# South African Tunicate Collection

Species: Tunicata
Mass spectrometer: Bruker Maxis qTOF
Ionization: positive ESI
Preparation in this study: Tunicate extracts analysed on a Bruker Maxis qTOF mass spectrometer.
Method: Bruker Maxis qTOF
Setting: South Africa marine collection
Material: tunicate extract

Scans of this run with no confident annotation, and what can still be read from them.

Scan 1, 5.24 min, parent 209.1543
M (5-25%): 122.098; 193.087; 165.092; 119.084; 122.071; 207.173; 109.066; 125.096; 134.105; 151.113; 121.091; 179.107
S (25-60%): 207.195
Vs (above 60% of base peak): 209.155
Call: Tentative composition C13H21O2+.

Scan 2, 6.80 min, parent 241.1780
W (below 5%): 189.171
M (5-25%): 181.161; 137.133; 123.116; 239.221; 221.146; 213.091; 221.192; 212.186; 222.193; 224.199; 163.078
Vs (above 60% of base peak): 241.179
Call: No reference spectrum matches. Tentative formulas, best first: C14H25O3+, score 0.12. Small ions: 137.133 C10H17+.

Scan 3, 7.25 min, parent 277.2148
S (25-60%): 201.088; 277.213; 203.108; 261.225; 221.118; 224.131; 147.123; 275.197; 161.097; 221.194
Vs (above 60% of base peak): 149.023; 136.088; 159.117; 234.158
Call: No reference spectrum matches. Formula: undetermined.

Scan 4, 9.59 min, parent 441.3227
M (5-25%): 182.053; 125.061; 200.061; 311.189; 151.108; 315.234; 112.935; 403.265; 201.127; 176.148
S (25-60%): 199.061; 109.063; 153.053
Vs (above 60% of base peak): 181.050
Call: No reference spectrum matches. Formula: undetermined. Small ions: 125.061 C7H9O2+.

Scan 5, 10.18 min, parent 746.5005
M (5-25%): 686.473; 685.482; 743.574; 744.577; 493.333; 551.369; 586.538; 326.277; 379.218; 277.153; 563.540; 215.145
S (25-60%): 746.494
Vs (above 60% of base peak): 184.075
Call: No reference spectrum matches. Tentative formulas, best first: C39H73NO10P+, score 0.09.

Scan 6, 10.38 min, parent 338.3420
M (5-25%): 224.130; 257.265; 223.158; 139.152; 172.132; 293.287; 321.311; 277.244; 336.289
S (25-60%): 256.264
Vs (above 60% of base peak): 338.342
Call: Tentative composition C22H44NO+.

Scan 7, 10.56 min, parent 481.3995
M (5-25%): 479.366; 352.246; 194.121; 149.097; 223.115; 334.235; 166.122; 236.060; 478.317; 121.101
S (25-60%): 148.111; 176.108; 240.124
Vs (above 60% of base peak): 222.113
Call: Tentative composition C28H53N2O4+. Another ion of the same compound would help confirm this.
Annotated peaks: 121.101: C9H13+; 148.111: C10H14N+; 149.097: C10H13O+; 166.122: C10H16NO+; 176.108: C11H14NO+; 222.113: C12H16NO3+; 240.124: C12H18NO4+

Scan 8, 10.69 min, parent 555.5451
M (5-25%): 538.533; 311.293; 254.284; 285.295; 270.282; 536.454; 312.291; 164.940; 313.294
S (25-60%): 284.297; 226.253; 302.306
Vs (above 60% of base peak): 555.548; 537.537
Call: C34H71N2O3+; most likely C34H67NO3 as [M+NH4]+. No structure assigned.
Annotated peaks: 226.253: C15H32N+; 254.284: C17H36N+; 284.297: C18H38NO+; 302.306: C18H40NO2+; 311.293: C20H39O2+; 312.291: C19H38NO2+; 537.537: C34H69N2O2+ (H2O lost); 555.548: C34H71N2O3+ precursor

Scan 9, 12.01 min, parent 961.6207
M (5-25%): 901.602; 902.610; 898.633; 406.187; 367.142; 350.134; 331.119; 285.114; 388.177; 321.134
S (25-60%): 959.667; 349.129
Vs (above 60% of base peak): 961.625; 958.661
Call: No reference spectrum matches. Formula: undetermined. Precursor loses C2H4O2 to 901.602.

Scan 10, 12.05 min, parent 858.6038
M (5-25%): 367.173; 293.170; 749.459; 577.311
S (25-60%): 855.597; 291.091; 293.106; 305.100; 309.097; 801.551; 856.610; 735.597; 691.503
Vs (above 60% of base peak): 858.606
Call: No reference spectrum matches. Formula: undetermined.
